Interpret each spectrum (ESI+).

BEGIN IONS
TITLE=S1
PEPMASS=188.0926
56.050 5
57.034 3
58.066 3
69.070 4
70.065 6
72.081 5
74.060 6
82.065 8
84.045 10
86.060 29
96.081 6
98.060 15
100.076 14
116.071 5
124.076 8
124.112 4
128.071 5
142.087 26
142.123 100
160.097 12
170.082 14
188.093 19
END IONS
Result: Composition C8H14NO4+; not identified further. RT 1.4 min.
Peaks:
m/z 188.093 C8H14NO4+ precursor
m/z 170.082 C8H12NO3+ (loss of H2O)
m/z 160.097 C7H14NO3+ (loss of CO)
m/z 142.087 C7H12NO2+ (loss of CH2O2)
m/z 128.071 C6H10NO2+ (loss of C2H4O2)
m/z 124.076 C7H10NO+ (loss of CH2O2 + H2O)
m/z 116.071 C5H10NO2+ (loss of C3H4O2)
m/z 100.076 C5H10NO+ (loss of C3H4O3)
m/z 98.060 C5H8NO+ (loss of C3H6O3)
m/z 96.081 C6H10N+ (loss of C2H4O4)
m/z 86.060 C4H8NO+
m/z 84.045 C4H6NO+
m/z 82.065 C5H8N+
m/z 74.060 C3H8NO+
m/z 72.081 C4H10N+
m/z 70.065 C4H8N+
m/z 69.070 C5H9+
m/z 56.050 C3H6N+
Possible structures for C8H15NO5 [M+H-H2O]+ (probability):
CCC(NC(C(=O)O)C(C)O)C(=O)O: 16%
not listed: 84%

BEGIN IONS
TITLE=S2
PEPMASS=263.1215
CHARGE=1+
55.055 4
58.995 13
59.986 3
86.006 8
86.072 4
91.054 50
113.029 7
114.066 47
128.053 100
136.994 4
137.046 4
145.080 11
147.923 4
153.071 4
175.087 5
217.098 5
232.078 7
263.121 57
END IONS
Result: Ion C14H19N2OS+, likely [M+H]+ of C14H18N2OS; structure open. Likely class: Benzene and substituted derivatives. This scan alone may not settle the call. RT 1.4 min.
Peaks:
m/z 263.121 C14H19N2OS+ precursor
m/z 175.087 C10H11N2O+ (loss of C4H8S)
m/z 145.080 C6H13N2S+
m/z 128.053 C6H10NS+
m/z 91.054 C7H7+
m/z 86.006 C3H4NS+
m/z 58.995 C2H3S+

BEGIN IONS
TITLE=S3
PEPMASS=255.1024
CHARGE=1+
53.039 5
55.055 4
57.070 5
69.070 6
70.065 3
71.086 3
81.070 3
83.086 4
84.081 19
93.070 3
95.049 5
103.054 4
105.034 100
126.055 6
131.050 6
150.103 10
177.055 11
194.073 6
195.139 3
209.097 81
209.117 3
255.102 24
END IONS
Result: Mass differences fit CH2O2 to 209.097, C6H6 to 177.055. Low-mass fragments fit 84.081 C5H10N+, 69.070 C5H9+, 57.070 C4H9+, 53.039 C4H5+. Often a marker: 84.081 (lysine or pipecolate immonium); isomers are possible. RT 1.3 min.

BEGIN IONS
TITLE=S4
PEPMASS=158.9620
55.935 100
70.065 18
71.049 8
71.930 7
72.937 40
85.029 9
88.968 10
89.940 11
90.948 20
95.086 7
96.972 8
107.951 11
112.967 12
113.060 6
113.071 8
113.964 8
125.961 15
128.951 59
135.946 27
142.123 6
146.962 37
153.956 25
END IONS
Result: Likely inorganic or metal-containing ion. RT 1.4 min.

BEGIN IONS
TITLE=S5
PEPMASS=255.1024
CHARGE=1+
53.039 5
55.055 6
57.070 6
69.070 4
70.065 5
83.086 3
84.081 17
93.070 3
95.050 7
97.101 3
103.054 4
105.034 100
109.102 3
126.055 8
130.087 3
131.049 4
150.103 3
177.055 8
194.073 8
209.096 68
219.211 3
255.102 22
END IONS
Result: Mass differences fit CH2O2 to 209.096. Low-mass fragments fit 95.050 C6H7O+, 84.081 C5H10N+, 70.065 C4H8N+, 57.070 C4H9+, 55.055 C4H7+. Often a marker: 84.081 (lysine or pipecolate immonium); isomers are possible. RT 1.4 min.

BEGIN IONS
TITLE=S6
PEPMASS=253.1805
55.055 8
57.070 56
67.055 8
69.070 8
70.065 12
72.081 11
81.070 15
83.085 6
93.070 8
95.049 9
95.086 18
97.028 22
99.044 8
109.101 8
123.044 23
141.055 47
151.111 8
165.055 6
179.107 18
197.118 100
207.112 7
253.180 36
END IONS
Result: Mass differences fit C4H8 to 197.118. Low-mass fragments fit 141.055 C7H9O3+, 109.101 C8H13+, 99.044 C5H7O2+, 95.086 C7H11+, 95.049 C6H7O+, 93.070 C7H9+, 83.085 C6H11+, 81.070 C6H9+, 72.081 C4H10N+, 69.070 C5H9+, 67.055 C5H7+, 57.070 C4H9+, 55.055 C4H7+. RT 1.4 min.

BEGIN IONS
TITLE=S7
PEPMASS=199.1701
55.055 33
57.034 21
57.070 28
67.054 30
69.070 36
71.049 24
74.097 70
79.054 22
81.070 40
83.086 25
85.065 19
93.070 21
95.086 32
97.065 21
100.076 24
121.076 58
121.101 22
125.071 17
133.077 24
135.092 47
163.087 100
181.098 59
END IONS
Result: Low-mass fragments fit 97.065 C6H9O+, 95.086 C7H11+, 83.086 C6H11+, 81.070 C6H9+, 71.049 C4H7O+, 69.070 C5H9+, 67.054 C5H7+, 57.070 C4H9+, 57.034 C3H5O+, 55.055 C4H7+. RT 1.4 min.

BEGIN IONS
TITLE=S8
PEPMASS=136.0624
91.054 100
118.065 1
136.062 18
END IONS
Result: Ion formula probably C5H6N5+. Some main peaks are unassigned, so the spectrum may be mixed. RT 1.4 min.

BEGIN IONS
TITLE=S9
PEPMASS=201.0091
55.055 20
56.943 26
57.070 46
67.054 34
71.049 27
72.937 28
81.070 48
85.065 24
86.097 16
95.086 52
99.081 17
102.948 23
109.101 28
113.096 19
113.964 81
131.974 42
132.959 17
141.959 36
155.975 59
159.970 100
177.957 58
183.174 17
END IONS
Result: Reads as iron adduct ion (FeC6H11NO3+). RT 1.4 min.

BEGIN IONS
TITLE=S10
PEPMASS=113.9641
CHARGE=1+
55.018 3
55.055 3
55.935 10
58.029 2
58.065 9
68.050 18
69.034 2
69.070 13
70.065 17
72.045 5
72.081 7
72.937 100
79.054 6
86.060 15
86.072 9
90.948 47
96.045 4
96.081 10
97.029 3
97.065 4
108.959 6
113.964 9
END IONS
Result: Reads as iron adduct ion (FeC2H4NO+). RT 1.3 min.

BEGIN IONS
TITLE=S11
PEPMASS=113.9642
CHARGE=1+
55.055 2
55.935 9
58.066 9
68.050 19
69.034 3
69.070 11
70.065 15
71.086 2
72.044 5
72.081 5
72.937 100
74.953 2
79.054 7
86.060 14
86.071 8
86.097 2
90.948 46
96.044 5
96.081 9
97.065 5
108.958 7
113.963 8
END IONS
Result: Reads as iron adduct ion (FeC2H4NO+). RT 1.4 min.

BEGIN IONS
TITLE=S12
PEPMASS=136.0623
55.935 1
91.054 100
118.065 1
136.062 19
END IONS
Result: Ion formula probably C5H6N5+. Some main peaks are unassigned, so the spectrum may be mixed. RT 1.4 min.

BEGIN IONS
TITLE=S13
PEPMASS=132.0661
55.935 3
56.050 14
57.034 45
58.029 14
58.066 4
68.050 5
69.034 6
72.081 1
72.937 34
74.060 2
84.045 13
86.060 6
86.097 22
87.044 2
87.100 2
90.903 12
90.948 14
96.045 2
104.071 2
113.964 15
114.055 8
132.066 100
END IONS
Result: Ion C5H10NO3+, likely [M+H]+ of C5H9NO3; structure open. RT 1.5 min.
Peaks:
m/z 132.066 C5H10NO3+ precursor
m/z 114.055 C5H8NO2+ (loss of H2O)
m/z 104.071 C4H10NO2+ (loss of CO)
m/z 96.045 C5H6NO+ (loss of 2 H2O)
m/z 87.044 C4H7O2+ (loss of CH3NO)
m/z 86.060 C4H8NO+ (loss of CH2O2)
m/z 84.045 C4H6NO+ (loss of CH4O2)
m/z 74.060 C3H8NO+ (loss of C2H2O2)
m/z 69.034 C4H5O+ (loss of CH5NO2)
m/z 68.050 C4H6N+ (loss of CH2O2 + H2O)
m/z 58.066 C3H8N+ (loss of C2H2O3)
m/z 58.029 C2H4NO+ (loss of C3H6O2)
m/z 57.034 C3H5O+ (loss of C2H5NO2)
m/z 56.050 C3H6N+ (loss of C2H4O3)

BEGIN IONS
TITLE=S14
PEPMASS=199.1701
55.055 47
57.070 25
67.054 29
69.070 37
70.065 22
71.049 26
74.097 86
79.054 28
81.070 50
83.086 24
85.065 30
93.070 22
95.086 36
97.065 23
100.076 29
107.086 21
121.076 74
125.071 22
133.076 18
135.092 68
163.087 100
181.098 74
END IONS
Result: Low-mass fragments fit 95.086 C7H11+, 83.086 C6H11+, 81.070 C6H9+, 71.049 C4H7O+, 69.070 C5H9+, 67.054 C5H7+, 57.070 C4H9+, 55.055 C4H7+. RT 1.4 min.

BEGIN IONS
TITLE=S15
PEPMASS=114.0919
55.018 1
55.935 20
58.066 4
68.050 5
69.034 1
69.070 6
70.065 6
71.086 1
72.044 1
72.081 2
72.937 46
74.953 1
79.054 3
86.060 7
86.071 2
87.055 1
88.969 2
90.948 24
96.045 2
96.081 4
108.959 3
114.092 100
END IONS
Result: Ion C6H12NO+, likely [M+H]+ of C6H11NO; structure open. RT 1.4 min.

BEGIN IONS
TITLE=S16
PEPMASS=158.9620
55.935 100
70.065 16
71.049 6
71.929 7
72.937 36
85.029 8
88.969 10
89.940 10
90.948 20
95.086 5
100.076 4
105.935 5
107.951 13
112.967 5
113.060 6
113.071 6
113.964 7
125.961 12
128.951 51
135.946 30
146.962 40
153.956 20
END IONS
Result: Likely inorganic or metal-containing ion. RT 1.5 min.

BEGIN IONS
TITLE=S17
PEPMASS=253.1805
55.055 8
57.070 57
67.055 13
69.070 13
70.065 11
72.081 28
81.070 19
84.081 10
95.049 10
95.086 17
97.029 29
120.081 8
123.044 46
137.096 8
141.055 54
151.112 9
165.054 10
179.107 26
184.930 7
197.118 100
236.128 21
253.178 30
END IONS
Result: Mass differences fit C4H8 to 197.118. Low-mass fragments fit 151.112 C10H15O+, 141.055 C7H9O3+, 97.029 C5H5O2+, 95.086 C7H11+, 81.070 C6H9+, 72.081 C4H10N+, 69.070 C5H9+, 67.055 C5H7+, 57.070 C4H9+, 55.055 C4H7+. RT 1.3 min.

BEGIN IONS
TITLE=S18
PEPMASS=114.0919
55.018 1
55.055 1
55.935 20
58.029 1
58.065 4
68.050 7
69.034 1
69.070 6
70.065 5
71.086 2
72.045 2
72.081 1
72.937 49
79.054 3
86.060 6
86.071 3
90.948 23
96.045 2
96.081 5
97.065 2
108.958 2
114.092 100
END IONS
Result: Ion C6H12NO+, likely [M+H]+ of C6H11NO; structure open. RT 1.4 min.

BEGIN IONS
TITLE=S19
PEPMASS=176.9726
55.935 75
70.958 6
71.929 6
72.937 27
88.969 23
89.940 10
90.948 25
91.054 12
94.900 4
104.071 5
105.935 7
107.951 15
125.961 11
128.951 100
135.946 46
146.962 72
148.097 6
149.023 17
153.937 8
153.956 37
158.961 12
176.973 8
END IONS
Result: Likely inorganic or metal-containing ion. RT 1.4 min.

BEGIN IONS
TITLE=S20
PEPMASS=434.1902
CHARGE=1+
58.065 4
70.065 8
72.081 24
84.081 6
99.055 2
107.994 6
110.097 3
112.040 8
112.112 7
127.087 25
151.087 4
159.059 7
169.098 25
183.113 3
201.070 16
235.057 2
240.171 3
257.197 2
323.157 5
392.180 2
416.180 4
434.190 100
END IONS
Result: Ion C17H32N5O4S2+, likely [M+H]+ of C17H31N5O4S2; structure open. RT 1.4 min.
Peaks:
m/z 434.190 C17H32N5O4S2+ precursor
m/z 416.180 C17H30N5O3S2+ (loss of H2O)
m/z 392.180 C15H30N5O3S2+ (loss of C2H2O)
m/z 323.157 C12H27N4O2S2+
m/z 257.197 C12H25N4O2+
m/z 240.171 C12H22N3O2+
m/z 183.113 C9H15N2O2+
m/z 169.098 C8H13N2O2+
m/z 159.059 C6H11N2OS+
m/z 151.087 C8H11N2O+
m/z 127.087 C6H11N2O+
m/z 112.112 C7H14N+
m/z 112.040 C5H6NO2+
m/z 110.097 C7H12N+
m/z 107.994 C2H6NS2+
m/z 99.055 C4H7N2O+
m/z 84.081 C5H10N+
m/z 72.081 C4H10N+
m/z 70.065 C4H8N+
m/z 58.065 C3H8N+

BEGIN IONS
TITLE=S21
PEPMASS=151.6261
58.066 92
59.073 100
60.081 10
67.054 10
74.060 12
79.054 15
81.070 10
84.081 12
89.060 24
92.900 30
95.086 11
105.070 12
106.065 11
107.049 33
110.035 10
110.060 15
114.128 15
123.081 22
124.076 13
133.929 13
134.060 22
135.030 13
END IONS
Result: Not annotated. RT 1.4 min.

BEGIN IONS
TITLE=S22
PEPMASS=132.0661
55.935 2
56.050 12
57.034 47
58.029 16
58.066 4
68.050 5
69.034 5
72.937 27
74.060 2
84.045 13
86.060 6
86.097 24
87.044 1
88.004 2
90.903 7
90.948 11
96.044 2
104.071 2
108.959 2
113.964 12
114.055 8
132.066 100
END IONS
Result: Ion C5H10NO3+, likely [M+H]+ of C5H9NO3; structure open. RT 1.4 min.
Peaks:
m/z 132.066 C5H10NO3+ precursor
m/z 114.055 C5H8NO2+ (loss of H2O)
m/z 104.071 C4H10NO2+ (loss of CO)
m/z 86.060 C4H8NO+ (loss of CH2O2)
m/z 84.045 C4H6NO+ (loss of CH4O2)
m/z 74.060 C3H8NO+ (loss of C2H2O2)
m/z 69.034 C4H5O+ (loss of CH5NO2)
m/z 68.050 C4H6N+ (loss of CH2O2 + H2O)
m/z 58.066 C3H8N+ (loss of C2H2O3)
m/z 58.029 C2H4NO+ (loss of C3H6O2)
m/z 57.034 C3H5O+ (loss of C2H5NO2)
m/z 56.050 C3H6N+ (loss of C2H4O3)

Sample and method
Species: Mus musculus
Acquired on: Q Exactive
Run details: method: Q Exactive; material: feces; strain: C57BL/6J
Study: Hyperglycemic Gut Antibiotic Resilience
